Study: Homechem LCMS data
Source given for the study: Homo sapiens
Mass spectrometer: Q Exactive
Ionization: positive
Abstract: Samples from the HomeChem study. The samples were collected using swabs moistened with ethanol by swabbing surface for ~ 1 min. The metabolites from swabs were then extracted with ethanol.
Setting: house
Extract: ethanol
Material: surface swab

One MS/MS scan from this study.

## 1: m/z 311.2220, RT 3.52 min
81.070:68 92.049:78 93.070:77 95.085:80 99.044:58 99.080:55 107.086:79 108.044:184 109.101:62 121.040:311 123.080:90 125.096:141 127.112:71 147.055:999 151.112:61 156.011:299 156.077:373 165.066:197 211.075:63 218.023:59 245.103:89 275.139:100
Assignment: Composition C18H31O4+; not identified further. A better scan would help confirm this. Much of the strong signal is not assigned to this ion.
